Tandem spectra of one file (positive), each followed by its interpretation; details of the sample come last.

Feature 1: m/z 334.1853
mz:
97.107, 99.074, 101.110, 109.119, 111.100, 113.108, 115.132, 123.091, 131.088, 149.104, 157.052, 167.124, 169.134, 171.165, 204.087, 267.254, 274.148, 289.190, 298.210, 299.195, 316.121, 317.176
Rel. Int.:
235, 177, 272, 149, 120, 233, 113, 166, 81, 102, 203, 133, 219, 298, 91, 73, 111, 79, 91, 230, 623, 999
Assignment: The ion is C15H28NO7+. This scan alone may not settle the call. Some main peaks are unassigned, so the spectrum may be mixed. RT 4.9 min.

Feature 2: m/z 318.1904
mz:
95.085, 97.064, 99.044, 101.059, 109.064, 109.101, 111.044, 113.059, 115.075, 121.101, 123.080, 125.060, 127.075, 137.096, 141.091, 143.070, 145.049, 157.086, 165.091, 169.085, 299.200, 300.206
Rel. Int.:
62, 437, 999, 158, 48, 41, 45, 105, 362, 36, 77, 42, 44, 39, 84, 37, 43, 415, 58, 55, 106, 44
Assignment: Likely formula C15H24O6 ([M+NH4]+, ion C15H28NO6+). RT 4.9 min.
Structure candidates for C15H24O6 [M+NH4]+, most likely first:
CC=COC1C(C2COC(C)(C)O2)OC2OC(C)(C)OC21 0.11
other 0.89
Peak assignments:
95.085 C7H11+
97.064 C6H9O+
99.044 C5H7O2+
101.059 C5H9O2+
109.064 C7H9O+
109.101 C8H13+
111.044 C6H7O2+
113.059 C6H9O2+
115.075 C6H11O2+
123.080 C8H11O+
125.060 C7H9O2+
127.075 C7H11O2+
141.091 C8H13O2+
145.049 C6H9O4+
157.086 C8H13O3+
165.091 C10H13O2+
169.085 C9H13O3+

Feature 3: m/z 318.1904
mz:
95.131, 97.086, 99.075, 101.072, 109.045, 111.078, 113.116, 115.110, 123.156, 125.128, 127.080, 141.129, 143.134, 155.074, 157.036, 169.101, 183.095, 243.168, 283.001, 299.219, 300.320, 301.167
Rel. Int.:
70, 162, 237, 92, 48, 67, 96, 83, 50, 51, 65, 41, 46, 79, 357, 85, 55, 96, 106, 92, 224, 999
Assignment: Ion formula probably C15H28NO6+. This scan alone may not settle the call. RT 4.9 min.

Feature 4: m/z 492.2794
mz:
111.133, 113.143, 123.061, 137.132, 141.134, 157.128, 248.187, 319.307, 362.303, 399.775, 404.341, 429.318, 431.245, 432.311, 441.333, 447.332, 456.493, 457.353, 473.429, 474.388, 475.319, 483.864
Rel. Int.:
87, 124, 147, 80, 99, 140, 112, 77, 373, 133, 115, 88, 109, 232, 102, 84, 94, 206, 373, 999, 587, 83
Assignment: Ion formula probably C23H42NO10+. This scan alone may not settle the call. Some main peaks are unassigned, so the spectrum may be mixed. RT 5.0 min.

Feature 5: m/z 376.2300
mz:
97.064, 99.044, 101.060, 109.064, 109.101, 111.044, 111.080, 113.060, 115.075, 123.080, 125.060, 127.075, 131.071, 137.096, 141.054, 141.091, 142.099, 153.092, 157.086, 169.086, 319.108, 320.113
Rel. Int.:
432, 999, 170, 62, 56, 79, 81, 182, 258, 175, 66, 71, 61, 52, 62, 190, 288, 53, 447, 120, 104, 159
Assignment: Likely formula C18H30O7 ([M+NH4]+, ion C18H34NO7+). RT 5.0 min.
Peak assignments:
97.064 C6H9O+
99.044 C5H7O2+
101.060 C5H9O2+
109.064 C7H9O+
109.101 C8H13+
111.044 C6H7O2+
111.080 C7H11O+
113.060 C6H9O2+
115.075 C6H11O2+
123.080 C8H11O+
125.060 C7H9O2+
127.075 C7H11O2+
131.071 C6H11O3+
137.096 C9H13O+
141.054 C7H9O3+
141.091 C8H13O2+
153.092 C9H13O2+
157.086 C8H13O3+
169.086 C9H13O3+

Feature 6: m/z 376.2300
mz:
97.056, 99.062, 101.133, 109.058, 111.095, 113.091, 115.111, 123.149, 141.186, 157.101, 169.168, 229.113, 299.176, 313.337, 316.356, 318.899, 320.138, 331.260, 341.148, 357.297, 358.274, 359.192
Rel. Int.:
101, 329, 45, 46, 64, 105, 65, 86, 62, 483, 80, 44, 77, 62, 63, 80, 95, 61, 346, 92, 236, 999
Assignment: Ion formula probably C18H34NO7+. This scan alone may not settle the call. RT 5.0 min.

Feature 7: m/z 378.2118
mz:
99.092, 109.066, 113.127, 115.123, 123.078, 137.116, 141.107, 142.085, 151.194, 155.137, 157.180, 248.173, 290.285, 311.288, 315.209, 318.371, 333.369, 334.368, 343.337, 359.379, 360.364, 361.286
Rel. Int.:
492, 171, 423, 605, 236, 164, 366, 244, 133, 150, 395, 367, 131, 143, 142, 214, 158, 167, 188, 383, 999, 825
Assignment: Ion formula probably C17H32NO8+. This scan alone may not settle the call. Some main peaks are unassigned, so the spectrum may be mixed. RT 5.1 min.

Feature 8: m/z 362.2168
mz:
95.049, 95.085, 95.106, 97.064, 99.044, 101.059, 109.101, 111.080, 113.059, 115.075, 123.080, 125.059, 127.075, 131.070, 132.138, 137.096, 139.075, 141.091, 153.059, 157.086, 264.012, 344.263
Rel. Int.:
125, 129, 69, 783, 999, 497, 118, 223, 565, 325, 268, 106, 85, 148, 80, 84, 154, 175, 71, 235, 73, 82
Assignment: Likely formula C17H28O7 ([M+NH4]+, ion C17H32NO7+). RT 5.1 min.
Peak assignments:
95.049 C6H7O+
95.085 C7H11+
97.064 C6H9O+
99.044 C5H7O2+
101.059 C5H9O2+
109.101 C8H13+
111.080 C7H11O+
113.059 C6H9O2+
115.075 C6H11O2+
123.080 C8H11O+
125.059 C7H9O2+
127.075 C7H11O2+
131.070 C6H11O3+
137.096 C9H13O+
139.075 C8H11O2+
141.091 C8H13O2+
157.086 C8H13O3+

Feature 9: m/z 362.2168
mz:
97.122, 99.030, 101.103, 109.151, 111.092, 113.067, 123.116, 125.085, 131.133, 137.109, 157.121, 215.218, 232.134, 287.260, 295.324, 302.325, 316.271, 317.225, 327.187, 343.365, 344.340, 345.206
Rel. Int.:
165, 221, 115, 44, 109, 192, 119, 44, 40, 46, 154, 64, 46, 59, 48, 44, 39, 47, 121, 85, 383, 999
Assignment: The ion is C17H32NO7+. This scan alone may not settle the call. Some main peaks are unassigned, so the spectrum may be mixed. RT 5.1 min.

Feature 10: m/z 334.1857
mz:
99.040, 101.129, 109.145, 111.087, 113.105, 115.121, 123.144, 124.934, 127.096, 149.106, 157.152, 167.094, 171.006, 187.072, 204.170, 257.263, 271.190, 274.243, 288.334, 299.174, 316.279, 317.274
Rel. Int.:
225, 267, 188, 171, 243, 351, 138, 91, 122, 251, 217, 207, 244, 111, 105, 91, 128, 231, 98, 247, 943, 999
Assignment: Ion formula probably C15H28NO7+. This scan alone may not settle the call. Some main peaks are unassigned, so the spectrum may be mixed. RT 5.1 min.

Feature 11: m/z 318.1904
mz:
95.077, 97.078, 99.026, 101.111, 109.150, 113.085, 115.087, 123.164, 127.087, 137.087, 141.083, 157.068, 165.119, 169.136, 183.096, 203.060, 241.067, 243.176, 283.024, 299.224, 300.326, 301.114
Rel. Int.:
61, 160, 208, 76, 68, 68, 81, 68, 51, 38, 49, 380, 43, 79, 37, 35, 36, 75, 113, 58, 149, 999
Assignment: The ion is C15H28NO6+. This scan alone may not settle the call. Some main peaks are unassigned, so the spectrum may be mixed. RT 5.1 min.

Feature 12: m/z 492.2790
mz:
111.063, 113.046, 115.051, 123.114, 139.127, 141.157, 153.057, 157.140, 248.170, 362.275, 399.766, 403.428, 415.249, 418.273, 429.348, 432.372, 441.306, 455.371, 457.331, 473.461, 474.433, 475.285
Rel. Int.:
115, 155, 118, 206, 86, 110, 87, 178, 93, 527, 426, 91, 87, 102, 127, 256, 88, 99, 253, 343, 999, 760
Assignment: The ion is C23H42NO10+. This scan alone may not settle the call. Some main peaks are unassigned, so the spectrum may be mixed. RT 5.1 min.

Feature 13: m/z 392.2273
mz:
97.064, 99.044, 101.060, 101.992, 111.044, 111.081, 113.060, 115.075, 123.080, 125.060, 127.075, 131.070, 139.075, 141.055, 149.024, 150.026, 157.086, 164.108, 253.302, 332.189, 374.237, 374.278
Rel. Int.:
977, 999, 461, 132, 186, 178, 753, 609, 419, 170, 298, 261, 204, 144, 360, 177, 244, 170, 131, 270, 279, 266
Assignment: Ion formula probably C18H34NO8+. RT 5.1 min.
Peak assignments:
97.064 C6H9O+
99.044 C5H7O2+
101.060 C5H9O2+
111.044 C6H7O2+
111.081 C7H11O+
113.060 C6H9O2+
115.075 C6H11O2+
123.080 C8H11O+
125.060 C7H9O2+
127.075 C7H11O2+
131.070 C6H11O3+
139.075 C8H11O2+
141.055 C7H9O3+
149.024 C8H5O3+
157.086 C8H13O3+

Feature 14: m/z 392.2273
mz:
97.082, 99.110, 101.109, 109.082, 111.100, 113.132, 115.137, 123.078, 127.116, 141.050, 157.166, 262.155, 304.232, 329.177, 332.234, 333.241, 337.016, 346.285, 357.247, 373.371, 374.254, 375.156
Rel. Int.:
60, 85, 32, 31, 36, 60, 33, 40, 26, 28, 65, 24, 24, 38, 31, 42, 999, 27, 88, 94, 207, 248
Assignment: Ion formula probably C18H34NO8+. This scan alone may not settle the call. Some main peaks are unassigned, so the spectrum may be mixed. RT 5.1 min.

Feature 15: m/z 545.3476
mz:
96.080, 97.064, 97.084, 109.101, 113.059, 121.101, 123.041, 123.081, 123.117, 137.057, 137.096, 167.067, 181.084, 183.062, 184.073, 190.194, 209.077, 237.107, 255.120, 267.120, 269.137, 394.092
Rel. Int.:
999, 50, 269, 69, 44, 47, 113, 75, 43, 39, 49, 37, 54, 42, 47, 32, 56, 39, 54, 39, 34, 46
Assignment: Fragments with one fitting formula: 123.081 C8H11O+, 109.101 C8H13+, 96.080 C6H10N+. No confident formula. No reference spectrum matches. RT 5.2 min.

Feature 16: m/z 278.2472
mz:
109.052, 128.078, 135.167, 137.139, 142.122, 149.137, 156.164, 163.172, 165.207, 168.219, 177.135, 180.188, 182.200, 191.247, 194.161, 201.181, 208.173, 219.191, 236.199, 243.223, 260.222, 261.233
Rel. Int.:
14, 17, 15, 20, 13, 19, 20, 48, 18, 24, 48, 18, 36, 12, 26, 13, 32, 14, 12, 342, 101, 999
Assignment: The ion is C18H32NO+. This scan alone may not settle the call. Some main peaks are unassigned, so the spectrum may be mixed. RT 5.2 min.

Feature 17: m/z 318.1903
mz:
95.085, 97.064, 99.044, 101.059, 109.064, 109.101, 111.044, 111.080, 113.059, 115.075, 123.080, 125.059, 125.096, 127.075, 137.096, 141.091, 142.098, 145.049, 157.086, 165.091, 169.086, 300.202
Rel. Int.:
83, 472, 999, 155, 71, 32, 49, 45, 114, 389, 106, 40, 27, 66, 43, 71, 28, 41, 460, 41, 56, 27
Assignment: Likely formula C15H24O6 ([M+NH4]+, ion C15H28NO6+). RT 5.3 min.
Structure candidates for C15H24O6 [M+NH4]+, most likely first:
CC=COC1C(C2COC(C)(C)O2)OC2OC(C)(C)OC21 0.11
other 0.89
Peak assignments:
95.085 C7H11+
97.064 C6H9O+
99.044 C5H7O2+
101.059 C5H9O2+
109.064 C7H9O+
111.044 C6H7O2+
111.080 C7H11O+
113.059 C6H9O2+
115.075 C6H11O2+
123.080 C8H11O+
127.075 C7H11O2+
137.096 C9H13O+
141.091 C8H13O2+
145.049 C6H9O4+
157.086 C8H13O3+
165.091 C10H13O2+
169.086 C9H13O3+

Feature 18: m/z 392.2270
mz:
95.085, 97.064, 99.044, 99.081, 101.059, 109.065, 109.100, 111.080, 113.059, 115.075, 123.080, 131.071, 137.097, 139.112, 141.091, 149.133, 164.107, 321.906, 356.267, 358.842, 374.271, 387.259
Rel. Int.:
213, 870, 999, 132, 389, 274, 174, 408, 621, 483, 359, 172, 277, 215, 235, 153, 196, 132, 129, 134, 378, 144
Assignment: Ion formula probably C18H34NO8+. RT 5.3 min.
Peak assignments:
95.085 C7H11+
97.064 C6H9O+
99.044 C5H7O2+
99.081 C6H11O+
101.059 C5H9O2+
109.065 C7H9O+
109.100 C8H13+
111.080 C7H11O+
113.059 C6H9O2+
115.075 C6H11O2+
123.080 C8H11O+
137.097 C9H13O+
139.112 C9H15O+
141.091 C8H13O2+
149.133 C11H17+
164.107 C10H14NO+

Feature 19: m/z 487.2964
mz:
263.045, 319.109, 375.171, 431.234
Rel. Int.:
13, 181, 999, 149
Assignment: [M+H]+ of C29H43O4P; best candidate, uncertain: CC(C)(C)c1cc2c(c(C(C)(C)C)c1)OP(=O)(O)Oc1c(cc(C(C)(C)C)cc1C(C)(C)C)C2. Likely class: Organic phosphoric acids and derivatives. RT 5.4 min.
Structure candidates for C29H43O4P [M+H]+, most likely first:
CC(C)(C)c1cc2c(c(C(C)(C)C)c1)OP(=O)(O)Oc1c(cc(C(C)(C)C)cc1C(C)(C)C)C2 0.54
CC(C)(C)c1ccc2c(C(C)(C)C)c1Cc1c(C(C)(C)C)ccc(c1C(C)(C)C)OP(=O)(O)O2 0.04
COP1(=O)Oc2c(cc(C(C)(C)C)cc2C(C)(C)C)-c2cc(C(C)(C)C)cc(C(C)(C)C)c2O1 0.04
CC(C)(C)c1cc2c(c(C(C)(C)C)c1)Cc1c(cc(C(C)(C)C)cc1C(C)(C)C)OP(=O)(O)O2 0.04
other 0.34
Peak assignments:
319.109 C17H20O4P+
375.171 C21H28O4P+
431.234 C25H36O4P+ loss of C4H8

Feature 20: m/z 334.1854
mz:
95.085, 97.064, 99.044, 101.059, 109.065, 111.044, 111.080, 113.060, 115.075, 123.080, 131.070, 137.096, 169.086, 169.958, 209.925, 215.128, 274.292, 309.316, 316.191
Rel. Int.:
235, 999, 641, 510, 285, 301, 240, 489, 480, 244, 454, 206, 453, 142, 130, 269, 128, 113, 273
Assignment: Likely formula C15H24O7 ([M+NH4]+, ion C15H28NO7+). This scan alone may not settle the call. RT 5.5 min.
Peak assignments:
95.085 C7H11+
97.064 C6H9O+
99.044 C5H7O2+
101.059 C5H9O2+
109.065 C7H9O+
111.044 C6H7O2+
111.080 C7H11O+
113.060 C6H9O2+
115.075 C6H11O2+
123.080 C8H11O+
131.070 C6H11O3+
137.096 C9H13O+
169.086 C9H13O3+
215.128 C11H19O4+

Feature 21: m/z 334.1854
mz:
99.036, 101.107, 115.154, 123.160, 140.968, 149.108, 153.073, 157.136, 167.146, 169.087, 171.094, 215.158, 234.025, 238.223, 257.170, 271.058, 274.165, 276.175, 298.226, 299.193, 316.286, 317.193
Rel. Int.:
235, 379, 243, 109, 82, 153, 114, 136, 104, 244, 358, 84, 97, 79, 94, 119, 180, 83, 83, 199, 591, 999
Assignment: Ion formula probably C15H28NO7+. This scan alone may not settle the call. Some main peaks are unassigned, so the spectrum may be mixed. RT 5.5 min.

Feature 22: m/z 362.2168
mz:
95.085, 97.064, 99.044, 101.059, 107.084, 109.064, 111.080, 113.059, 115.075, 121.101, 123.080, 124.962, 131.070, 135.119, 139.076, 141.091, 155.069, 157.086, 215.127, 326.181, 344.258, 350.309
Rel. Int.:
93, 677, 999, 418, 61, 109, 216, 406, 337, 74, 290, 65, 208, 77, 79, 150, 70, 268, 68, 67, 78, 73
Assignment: Likely formula C17H28O7 ([M+NH4]+, ion C17H32NO7+). RT 5.5 min.
Peak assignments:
95.085 C7H11+
97.064 C6H9O+
99.044 C5H7O2+
101.059 C5H9O2+
109.064 C7H9O+
111.080 C7H11O+
113.059 C6H9O2+
115.075 C6H11O2+
121.101 C9H13+
123.080 C8H11O+
131.070 C6H11O3+
139.076 C8H11O2+
141.091 C8H13O2+
155.069 C8H11O3+
157.086 C8H13O3+
215.127 C11H19O4+

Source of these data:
Organism or sample type: Homo sapiens
Instrument: LTQ Velos ETD
Study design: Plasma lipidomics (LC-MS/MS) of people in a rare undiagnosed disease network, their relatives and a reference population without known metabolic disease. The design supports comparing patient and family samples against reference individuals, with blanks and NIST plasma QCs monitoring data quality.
Method: LC-MS/MS lipidomics positive mode
Material: blood plasma
Clinical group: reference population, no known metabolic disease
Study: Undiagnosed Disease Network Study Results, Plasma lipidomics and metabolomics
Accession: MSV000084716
